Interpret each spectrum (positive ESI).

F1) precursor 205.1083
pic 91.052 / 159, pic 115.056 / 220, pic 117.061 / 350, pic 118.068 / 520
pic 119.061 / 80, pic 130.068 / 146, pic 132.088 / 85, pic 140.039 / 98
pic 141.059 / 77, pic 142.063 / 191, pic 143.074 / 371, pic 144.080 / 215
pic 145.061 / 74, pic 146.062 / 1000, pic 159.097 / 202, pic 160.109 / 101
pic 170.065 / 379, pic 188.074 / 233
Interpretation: Reads as calcium adduct ion (CaC6H19N3O2+). This scan alone may not settle the call. Confidence 0.68. Eluted at 1.6 min.

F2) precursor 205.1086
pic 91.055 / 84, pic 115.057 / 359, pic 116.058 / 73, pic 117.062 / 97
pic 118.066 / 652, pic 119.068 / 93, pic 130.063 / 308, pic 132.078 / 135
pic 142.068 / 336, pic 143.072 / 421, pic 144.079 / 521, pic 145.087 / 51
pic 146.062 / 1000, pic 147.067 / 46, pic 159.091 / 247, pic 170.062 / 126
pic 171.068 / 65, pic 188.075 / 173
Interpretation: Reads as calcium adduct ion (CaC6H19N3O2+). Confidence 0.71. Eluted at 1.8 min.

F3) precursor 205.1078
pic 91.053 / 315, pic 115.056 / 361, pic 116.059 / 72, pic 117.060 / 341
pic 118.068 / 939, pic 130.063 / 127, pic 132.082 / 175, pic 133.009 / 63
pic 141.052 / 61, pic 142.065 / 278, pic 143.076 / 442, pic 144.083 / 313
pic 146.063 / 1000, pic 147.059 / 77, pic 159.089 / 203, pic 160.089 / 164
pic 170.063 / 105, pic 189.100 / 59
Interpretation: Reads as calcium adduct ion (CaC6H19N3O2+). Confidence 0.71. Eluted at 1.6 min.

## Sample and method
Organism or sample type: Pseudomonas aeruginosa
MS platform: microTOF LC
Study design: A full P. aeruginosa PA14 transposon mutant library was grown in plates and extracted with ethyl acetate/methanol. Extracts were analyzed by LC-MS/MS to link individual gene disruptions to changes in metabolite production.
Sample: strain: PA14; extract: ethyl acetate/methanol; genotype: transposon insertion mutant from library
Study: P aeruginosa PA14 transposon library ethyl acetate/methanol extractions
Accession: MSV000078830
